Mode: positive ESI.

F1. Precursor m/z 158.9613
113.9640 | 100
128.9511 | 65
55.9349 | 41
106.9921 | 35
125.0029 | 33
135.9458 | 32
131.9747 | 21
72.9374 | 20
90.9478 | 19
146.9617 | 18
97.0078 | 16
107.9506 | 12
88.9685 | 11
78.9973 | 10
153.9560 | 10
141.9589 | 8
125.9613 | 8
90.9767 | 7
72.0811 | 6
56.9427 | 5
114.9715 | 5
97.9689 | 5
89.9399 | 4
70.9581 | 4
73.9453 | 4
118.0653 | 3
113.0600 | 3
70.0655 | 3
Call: Likely inorganic or metal-containing ion. Estimated probability 0.80. Elutes at 0.7 min.

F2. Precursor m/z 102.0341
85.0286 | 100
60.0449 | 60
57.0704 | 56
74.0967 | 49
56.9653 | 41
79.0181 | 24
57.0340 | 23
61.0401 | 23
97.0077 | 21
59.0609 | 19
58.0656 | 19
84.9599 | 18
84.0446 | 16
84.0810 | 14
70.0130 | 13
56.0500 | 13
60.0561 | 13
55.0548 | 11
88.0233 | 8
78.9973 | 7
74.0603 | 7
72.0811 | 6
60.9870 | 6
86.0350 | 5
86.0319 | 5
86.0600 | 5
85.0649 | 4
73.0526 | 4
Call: No annotation. Elutes at 0.7 min.

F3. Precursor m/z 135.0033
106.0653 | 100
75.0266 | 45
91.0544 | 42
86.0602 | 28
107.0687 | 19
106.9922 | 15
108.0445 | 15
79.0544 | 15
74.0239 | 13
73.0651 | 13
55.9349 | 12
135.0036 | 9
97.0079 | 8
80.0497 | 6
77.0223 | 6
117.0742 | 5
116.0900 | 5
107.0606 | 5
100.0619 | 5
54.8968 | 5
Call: No annotation. Elutes at 0.7 min.

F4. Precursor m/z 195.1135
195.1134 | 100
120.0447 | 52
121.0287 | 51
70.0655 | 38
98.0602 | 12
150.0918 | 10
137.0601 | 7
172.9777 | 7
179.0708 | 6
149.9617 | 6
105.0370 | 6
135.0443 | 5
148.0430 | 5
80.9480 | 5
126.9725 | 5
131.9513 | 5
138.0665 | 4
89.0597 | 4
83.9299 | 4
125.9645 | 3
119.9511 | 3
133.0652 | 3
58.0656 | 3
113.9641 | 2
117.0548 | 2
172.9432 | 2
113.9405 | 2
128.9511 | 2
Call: Likely formula C10H14N2O2 ([M+H]+, ion C10H15N2O2+). Estimated probability 0.81. Elutes at 0.7 min.
Structure candidates for C10H14N2O2 [M+H]+, most likely first: O=C1C2CCCN2C(=O)C2CCCN12, p=0.53; C=CCC1NC(=O)C2CCCN2C1=O, p=0.04; other, p=0.43
Peak assignments: m/z 195.1134 C10H15N2O2+ (precursor); m/z 150.0918 C9H12NO+ (loss of CH3NO); m/z 137.0601 C8H9O2+ (loss of C2H6N2); m/z 135.0443 C8H7O2+ (loss of C2H8N2); m/z 133.0652 C9H9O+ (loss of CH6N2O); m/z 121.0287 C7H5O2+ (loss of C3H10N2); m/z 120.0447 C7H6NO+ (loss of C3H9NO); m/z 98.0602 C5H8NO+ (loss of C5H7NO); m/z 70.0655 C4H8N+; m/z 58.0656 C3H8N+

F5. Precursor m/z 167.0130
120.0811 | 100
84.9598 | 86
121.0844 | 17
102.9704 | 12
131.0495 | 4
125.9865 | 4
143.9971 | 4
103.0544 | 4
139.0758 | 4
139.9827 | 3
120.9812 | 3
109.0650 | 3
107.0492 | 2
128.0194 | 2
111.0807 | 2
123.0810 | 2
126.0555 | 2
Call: Likely calcium adduct ion: CaC5H7N2O2+. A better scan would help confirm this. Estimated probability 0.84. Elutes at 0.8 min.

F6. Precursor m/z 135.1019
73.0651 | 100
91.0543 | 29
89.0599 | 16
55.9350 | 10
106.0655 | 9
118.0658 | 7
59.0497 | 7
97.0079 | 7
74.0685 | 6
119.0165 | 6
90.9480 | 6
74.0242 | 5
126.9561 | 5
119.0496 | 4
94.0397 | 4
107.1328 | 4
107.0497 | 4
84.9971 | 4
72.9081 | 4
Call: [M+H]+ of C6H14O3; best candidate, uncertain: 2-(2-Ethoxyethoxy)ethanol, CCOCCOCCO. Likely class: Organooxygen compounds. Estimated probability 0.51. Elutes at 0.8 min.
Structure candidates for C6H14O3 [M+H]+, most likely first: 2-(2-Ethoxyethoxy)ethanol, CCOCCOCCO, p=0.51; other, p=0.49
Peak assignments: m/z 89.0599 C4H9O2+ (loss of C2H6O); m/z 73.0651 C4H9O+ (loss of C2H6O2); m/z 59.0497 C3H7O+ (loss of C3H8O2)

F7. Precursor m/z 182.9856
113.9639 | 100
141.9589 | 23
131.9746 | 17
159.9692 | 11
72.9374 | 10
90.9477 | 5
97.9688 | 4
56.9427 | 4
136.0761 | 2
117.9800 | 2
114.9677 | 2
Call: Likely inorganic or metal-containing ion. Estimated probability 0.80. Elutes at 0.8 min.

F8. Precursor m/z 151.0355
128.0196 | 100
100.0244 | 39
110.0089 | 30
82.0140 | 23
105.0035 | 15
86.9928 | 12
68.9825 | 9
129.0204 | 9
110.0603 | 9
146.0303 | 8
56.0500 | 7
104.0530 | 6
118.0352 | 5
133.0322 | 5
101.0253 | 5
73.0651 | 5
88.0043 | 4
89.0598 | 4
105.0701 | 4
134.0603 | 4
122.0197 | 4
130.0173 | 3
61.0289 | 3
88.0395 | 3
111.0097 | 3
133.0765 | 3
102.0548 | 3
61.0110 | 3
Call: Likely magnesium adduct ion: MgC5H7N2O2+. Estimated probability 0.79. Elutes at 0.8 min.

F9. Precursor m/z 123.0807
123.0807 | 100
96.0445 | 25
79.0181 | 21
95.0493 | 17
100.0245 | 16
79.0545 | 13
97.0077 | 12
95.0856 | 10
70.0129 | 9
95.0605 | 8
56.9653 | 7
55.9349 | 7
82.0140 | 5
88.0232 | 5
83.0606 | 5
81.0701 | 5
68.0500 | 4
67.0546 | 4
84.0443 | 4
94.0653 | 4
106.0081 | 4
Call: Likely formula C8H10O ([M+H]+, ion C8H11O+). Elutes at 0.8 min.

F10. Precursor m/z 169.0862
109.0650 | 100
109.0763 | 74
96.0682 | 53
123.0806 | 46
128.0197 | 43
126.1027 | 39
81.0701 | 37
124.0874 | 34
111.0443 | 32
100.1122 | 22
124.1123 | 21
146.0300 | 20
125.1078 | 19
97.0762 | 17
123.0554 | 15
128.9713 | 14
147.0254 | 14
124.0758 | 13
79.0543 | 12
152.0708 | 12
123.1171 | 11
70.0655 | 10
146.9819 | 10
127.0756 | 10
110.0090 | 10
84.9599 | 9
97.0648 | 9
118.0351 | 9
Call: Precursor loses CH2O2 to 123.0806, C2H4O2 to 109.0650. Fragments with one fitting formula: 127.0756 C7H11O2+, 124.0874 C6H10N3+, 124.0758 C7H10NO+, 123.0806 C8H11O+, 123.0554 C6H7N2O+, 111.0443 C6H7O2+, 109.0763 C6H9N2+, 109.0650 C7H9O+, 97.0762 C5H9N2+, 97.0648 C6H9O+, 81.0701 C6H9+, 79.0543 C6H7+. Elutes at 0.8 min.

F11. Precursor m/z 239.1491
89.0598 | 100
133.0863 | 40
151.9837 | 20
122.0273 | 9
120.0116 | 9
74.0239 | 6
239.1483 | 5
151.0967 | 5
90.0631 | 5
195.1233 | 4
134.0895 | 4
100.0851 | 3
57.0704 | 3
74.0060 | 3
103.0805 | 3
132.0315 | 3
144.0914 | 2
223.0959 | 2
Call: Likely pentaethylene glycol, OCCOCCOCCOCCOCCO (C10H22O6, [M+H]+). Estimated probability 0.71. Elutes at 0.9 min.
Structure candidates for C10H22O6 [M+H]+, most likely first: pentaethylene glycol, OCCOCCOCCOCCOCCO, p=0.71; other, p=0.29
Peak assignments: m/z 239.1483 C10H23O6+ (precursor); m/z 151.0967 C6H15O4+ from *OCCOCCOCCO; m/z 133.0863 C6H13O3+ from *CCOCCOCCO; m/z 89.0598 C4H9O2+ from *CCOCCO

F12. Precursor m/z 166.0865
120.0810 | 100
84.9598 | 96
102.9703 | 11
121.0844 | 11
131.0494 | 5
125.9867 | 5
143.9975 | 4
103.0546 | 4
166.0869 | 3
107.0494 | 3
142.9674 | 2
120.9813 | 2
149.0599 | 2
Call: Likely Phenylalanine, NC(Cc1ccccc1)C(=O)O (C9H11NO2, [M+H]+). Much of the strong signal is not assigned to this ion. Elutes at 0.9 min.

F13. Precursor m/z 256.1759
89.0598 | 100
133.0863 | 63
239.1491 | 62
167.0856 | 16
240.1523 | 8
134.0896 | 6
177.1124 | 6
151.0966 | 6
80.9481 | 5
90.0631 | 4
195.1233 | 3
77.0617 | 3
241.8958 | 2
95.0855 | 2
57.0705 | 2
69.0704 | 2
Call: Likely pentaethylene glycol, OCCOCCOCCOCCOCCO (C10H22O6, [M+NH4]+). Likely class: Organooxygen compounds. Estimated probability 0.89. Elutes at 0.9 min.
Structure candidates for C10H22O6 [M+NH4]+, most likely first: pentaethylene glycol, OCCOCCOCCOCCOCCO, p=0.89; other, p=0.11
Peak assignments: m/z 239.1491 C10H23O6+ (loss of NH3); m/z 177.1124 C8H17O4+ from *CCOCCOCCOCCO; m/z 151.0966 C6H15O4+ from *OCCOCCOCCO; m/z 133.0863 C6H13O3+ from *CCOCCOCCO; m/z 89.0598 C4H9O2+ from *CCOCCO

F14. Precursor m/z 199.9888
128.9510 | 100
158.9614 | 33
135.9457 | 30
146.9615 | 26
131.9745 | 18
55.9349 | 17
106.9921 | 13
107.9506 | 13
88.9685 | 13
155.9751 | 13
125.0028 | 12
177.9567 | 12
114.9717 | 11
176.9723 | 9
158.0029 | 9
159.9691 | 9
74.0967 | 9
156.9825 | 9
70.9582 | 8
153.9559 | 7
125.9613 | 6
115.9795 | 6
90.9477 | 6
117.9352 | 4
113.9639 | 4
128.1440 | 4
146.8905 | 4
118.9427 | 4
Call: Likely inorganic or metal-containing ion. Estimated probability 0.80. Elutes at 0.9 min.

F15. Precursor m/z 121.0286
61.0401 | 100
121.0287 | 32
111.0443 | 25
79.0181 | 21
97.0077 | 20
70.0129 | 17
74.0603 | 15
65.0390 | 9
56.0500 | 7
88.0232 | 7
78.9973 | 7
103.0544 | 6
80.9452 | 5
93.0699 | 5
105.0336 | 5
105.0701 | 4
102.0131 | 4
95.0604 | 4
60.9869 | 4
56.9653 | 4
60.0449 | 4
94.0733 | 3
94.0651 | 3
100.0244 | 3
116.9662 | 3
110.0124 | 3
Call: Ion formula C7H5O2+; adduct and structure open. Possibly formed in the source. Much of the strong signal is not assigned to this ion. Elutes at 0.9 min.

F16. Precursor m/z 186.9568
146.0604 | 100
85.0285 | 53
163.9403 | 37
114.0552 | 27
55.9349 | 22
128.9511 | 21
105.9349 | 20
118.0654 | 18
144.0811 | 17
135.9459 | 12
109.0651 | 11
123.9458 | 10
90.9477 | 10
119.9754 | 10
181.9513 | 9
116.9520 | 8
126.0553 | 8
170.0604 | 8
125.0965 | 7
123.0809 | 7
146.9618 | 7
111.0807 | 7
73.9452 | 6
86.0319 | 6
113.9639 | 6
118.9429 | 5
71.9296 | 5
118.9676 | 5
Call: Likely inorganic or metal-containing ion. Estimated probability 0.80. Elutes at 1.0 min.

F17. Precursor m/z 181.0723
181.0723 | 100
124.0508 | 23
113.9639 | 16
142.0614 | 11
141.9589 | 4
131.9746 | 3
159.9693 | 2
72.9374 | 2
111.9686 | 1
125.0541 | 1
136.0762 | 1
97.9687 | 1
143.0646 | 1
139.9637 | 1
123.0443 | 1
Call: Likely Theophylline, Cn1c(=O)c2[nH]cnc2n(C)c1=O (C7H8N4O2, [M+H]+). Likely class: Imidazopyrimidines. Estimated probability 0.85. Elutes at 1.0 min.
Structure candidates for C7H8N4O2 [M+H]+, most likely first: Theophylline, Cn1c(=O)c2[nH]cnc2n(C)c1=O, p=0.85; Paraxanthine, Cn1c(O)nc2ncn(C)c2c1=O, p=0.07; other, p=0.08
Peak assignments: m/z 181.0723 C7H9N4O2+ (precursor); m/z 142.0614 C5H8N3O2+ (loss of C2HN); m/z 124.0508 C5H6N3O+ (loss of C2H3NO)

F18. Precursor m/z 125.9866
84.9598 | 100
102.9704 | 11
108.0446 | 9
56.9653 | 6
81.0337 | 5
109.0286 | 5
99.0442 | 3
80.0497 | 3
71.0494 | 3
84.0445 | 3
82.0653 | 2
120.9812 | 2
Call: Likely calcium adduct ion: CaC3H4NO2+. Estimated probability 0.65. Elutes at 1.0 min.

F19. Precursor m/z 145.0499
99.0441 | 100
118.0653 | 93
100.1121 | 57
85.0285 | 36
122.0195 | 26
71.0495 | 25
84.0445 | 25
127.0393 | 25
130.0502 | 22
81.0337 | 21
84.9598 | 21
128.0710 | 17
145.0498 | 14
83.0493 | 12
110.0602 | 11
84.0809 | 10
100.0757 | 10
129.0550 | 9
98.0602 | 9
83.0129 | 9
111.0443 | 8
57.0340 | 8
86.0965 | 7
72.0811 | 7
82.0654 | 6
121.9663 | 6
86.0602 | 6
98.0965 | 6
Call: Precursor loses H2O to 127.0393, CH2O2 to 99.0441, C2H4O2 to 85.0285, C2H2O3 to 71.0495. Fragments with one fitting formula: 129.0550 C6H9O3+, 127.0393 C6H7O3+, 111.0443 C6H7O2+, 110.0602 C6H8NO+, 99.0441 C5H7O2+, 85.0285 C4H5O2+, 84.0445 C4H6NO+, 83.0493 C5H7O+, 83.0129 C4H3O2+, 82.0654 C5H8N+, 81.0337 C5H5O+, 71.0495 C4H7O+, 57.0340 C3H5O+. Elutes at 1.0 min.

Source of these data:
Source: Homo sapiens
Instrument: Q Exactive
Study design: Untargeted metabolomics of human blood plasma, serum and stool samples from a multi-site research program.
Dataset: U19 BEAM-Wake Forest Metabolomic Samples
Keywords: Serum, Plasma, Fecal
